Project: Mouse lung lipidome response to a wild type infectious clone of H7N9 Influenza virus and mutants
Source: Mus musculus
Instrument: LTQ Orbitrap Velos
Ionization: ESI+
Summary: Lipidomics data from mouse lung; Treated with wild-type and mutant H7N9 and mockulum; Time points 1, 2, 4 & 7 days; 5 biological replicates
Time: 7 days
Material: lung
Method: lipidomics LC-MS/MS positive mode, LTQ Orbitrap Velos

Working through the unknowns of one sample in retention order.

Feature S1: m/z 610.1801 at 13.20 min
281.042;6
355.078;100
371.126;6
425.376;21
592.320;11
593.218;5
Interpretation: Likely siloxane background ion. This scan alone may not settle the call.

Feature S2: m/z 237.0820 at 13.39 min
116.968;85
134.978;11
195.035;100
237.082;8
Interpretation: Likely calcium adduct ion: CaC8H21O3S+.

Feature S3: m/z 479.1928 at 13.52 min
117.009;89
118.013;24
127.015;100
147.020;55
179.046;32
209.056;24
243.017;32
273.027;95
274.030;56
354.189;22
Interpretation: Ion C21H37O8P2+, likely [M+H]+ of C21H36O8P2; structure open. This scan alone may not settle the call.
Possible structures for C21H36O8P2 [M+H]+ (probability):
- COP(=O)(OC)OCC1(CO)COP(Oc2ccc(C(C)(C)C)cc2C(C)(C)C)OC1 (in silico) (0.10)
- none of these (0.90)

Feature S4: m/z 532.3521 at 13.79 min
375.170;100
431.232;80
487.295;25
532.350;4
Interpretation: Precursor loses C2H7N to 487.295. Candidate ion formulas, none certain: C31H51NO4P+ (score 0.40, explains 100%).

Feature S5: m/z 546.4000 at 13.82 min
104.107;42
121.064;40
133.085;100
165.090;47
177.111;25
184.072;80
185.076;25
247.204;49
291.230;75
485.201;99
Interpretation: Small ions: 133.085 C6H13O3+, 121.064 C8H9O+, 104.107 C5H14NO+. Often a marker: 133.085 (polyethylene glycol unit), 104.107 (choline); isomers are possible.

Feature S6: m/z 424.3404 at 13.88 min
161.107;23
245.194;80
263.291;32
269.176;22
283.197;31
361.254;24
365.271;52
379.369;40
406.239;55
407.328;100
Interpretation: Ion formula probably C25H46NO4+. This scan alone may not settle the call.

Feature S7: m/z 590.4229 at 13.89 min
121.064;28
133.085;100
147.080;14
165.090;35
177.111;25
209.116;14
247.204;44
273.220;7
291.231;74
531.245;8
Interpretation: Fragments: 291.231 C19H31O2+, 247.204 C17H27O+. [M+NH4]+ of C31H56O9; a weak lead is CCCCCCCCCc1ccc(OCCOCCOCCOCCOCCOCCOCCOCCO)cc1 or something close to it. Likely class: Phenol ethers.
Possible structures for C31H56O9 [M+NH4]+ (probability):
- CCCCCCCCCc1ccc(OCCOCCOCCOCCOCCOCCOCCOCCO)cc1 (0.23)
- CCCCCCC(C)(C)c1ccc(OCCOCCOCCOCCOCCOCCOCCOCCO)cc1 (0.08)
- CCCCC(CCCC)c1ccc(OCCOCCOCCOCCOCCOCCOCCOCCO)cc1 (0.04)
- CCC(C)CCC(CC)c1ccc(OCCOCCOCCOCCOCCOCCOCCOCCO)cc1 (0.04)
- none of these (0.61)

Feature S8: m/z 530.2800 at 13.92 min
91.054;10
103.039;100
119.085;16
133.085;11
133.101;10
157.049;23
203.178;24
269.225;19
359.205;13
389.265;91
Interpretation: Small ions: 133.101 C10H13+, 133.085 C6H13O3+, 119.085 C9H11+, 103.039 C4H7O3+, 91.054 C7H7+.
